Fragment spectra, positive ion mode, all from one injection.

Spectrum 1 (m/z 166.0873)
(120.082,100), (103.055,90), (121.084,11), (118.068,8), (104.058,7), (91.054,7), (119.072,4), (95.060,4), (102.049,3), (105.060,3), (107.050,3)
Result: [M+H]+ of C9H11NO2; best candidate, uncertain: Phenylalanine, NC(Cc1ccccc1)C(=O)O. Confidence 0.66. Eluted at 0.5 min.
Chance of each structure for C9H11NO2 [M+H]+: Phenylalanine, NC(Cc1ccccc1)C(=O)O (66%); none of these (34%)
Peaks: 120.082 C8H10N+ loss of CH2O2; 103.055 C8H7+ loss of CH5NO2; 91.054 C7H7+ loss of C2H5NO2

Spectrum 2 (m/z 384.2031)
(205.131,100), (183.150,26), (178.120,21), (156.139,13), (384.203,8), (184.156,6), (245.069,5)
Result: Unknown. Eluted at 3.9 min.

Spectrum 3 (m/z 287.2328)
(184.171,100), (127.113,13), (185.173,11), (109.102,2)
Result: Likely carboxymethyl-dimethyl-[3-(octanoylamino)propyl]azanium, CCCCCCCC(=O)NCCC[N+](C)(C)CC(=O)[O-] (C15H30N2O3, [M+H]+). Confidence 0.82. Eluted at 4.1 min.
Chance of each structure for C15H30N2O3 [M+H]+: carboxymethyl-dimethyl-[3-(octanoylamino)propyl]azanium, CCCCCCCC(=O)NCCC[N+](C)(C)CC(=O)[O-] (82%); none of these (18%)
Peaks: 184.171 C11H22NO+ from *CCCNC(=O)CCCCCCC; 127.113 C8H15O+ from *C(=O)CCCCCCC

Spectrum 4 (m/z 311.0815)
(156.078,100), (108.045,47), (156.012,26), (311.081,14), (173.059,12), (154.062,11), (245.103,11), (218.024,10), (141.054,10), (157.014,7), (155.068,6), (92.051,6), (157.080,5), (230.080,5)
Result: Likely Sulfadimethoxine, COc1cc(NS(=O)(=O)c2ccc(N)cc2)nc(OC)n1 (C12H14N4O4S, [M+H]+). Likely class: Benzene and substituted derivatives. Confidence 0.78. Eluted at 4.4 min.
Chance of each structure for C12H14N4O4S [M+H]+: Sulfadimethoxine, COc1cc(NS(=O)(=O)c2ccc(N)cc2)nc(OC)n1 (78%); sulphamoprine, COc1cc(OC)nc(NS(=O)(=O)c2ccc(N)cc2)n1 (9%); Sulfadoxine, COc1ncnc(NS(=O)(=O)c2ccc(N)cc2)c1OC (5%); none of these (8%)
Peaks: 311.081 C12H15N4O4S+ precursor; 245.103 C12H13N4O2+ loss of H2O2S; 218.024 C6H8N3O4S+ from *S(=O)(=O)Nc1cc(OC)nc(OC)n1; 156.078 C6H10N3O2+ from *Nc1cc(OC)nc(OC)n1; 156.012 C6H6NO2S+ from *S(=O)(=O)c1ccc(N)cc1; 154.062 C6H8N3O2+ from *Nc1cc(OC)nc(OC)n1; 141.054 C7H9O3+; 108.045 C6H6NO+; 92.051 C6H6N+ from *c1ccc(N)cc1

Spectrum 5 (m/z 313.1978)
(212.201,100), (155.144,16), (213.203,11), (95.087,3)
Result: Not annotated. Eluted at 5.1 min.

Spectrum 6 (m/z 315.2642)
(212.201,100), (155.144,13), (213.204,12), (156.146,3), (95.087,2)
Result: [M+H]+ of C17H34N2O3; best candidate, uncertain: 2-[3-(decanoylamino)propyl-dimethylazaniumyl]acetate, CCCCCCCCCC(=O)NCCC[N+](C)(C)CC(=O)[O-]. Confidence 0.54. Eluted at 5.1 min.
Chance of each structure for C17H34N2O3 [M+H]+: 2-[3-(decanoylamino)propyl-dimethylazaniumyl]acetate, CCCCCCCCCC(=O)NCCC[N+](C)(C)CC(=O)[O-] (54%); none of these (46%)
Peaks: 212.201 C13H26NO+; 155.144 C10H19O+

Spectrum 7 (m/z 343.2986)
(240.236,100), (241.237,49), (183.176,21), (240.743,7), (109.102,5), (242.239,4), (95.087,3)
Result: The ion is C19H39N2O3+. Much of the strong signal is not assigned to this ion. Eluted at 5.9 min.

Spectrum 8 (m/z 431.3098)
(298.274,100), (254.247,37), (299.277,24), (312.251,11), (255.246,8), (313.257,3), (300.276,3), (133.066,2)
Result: [M+H]+ of C22H42N2O6; a weak lead is CCCCCCCCCCCCCC(=O)N(CCO)CCN(CC(=O)O)CC(=O)O or something close to it. Likely class: Carboxylic acids and derivatives. Confidence 0.68. Eluted at 6.5 min.
Chance of each structure for C22H42N2O6 [M+H]+: CCCCCCCCCCCCCC(=O)N(CCO)CCN(CC(=O)O)CC(=O)O (68%); none of these (32%)
Peaks: 312.251 C18H34NO3+; 298.274 C18H36NO2+; 254.247 C16H32NO+

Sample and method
Study organism: Homo sapiens
MS platform: maXis
Material: child mattress dust
Health: no asthma
Project: Mattress Dust
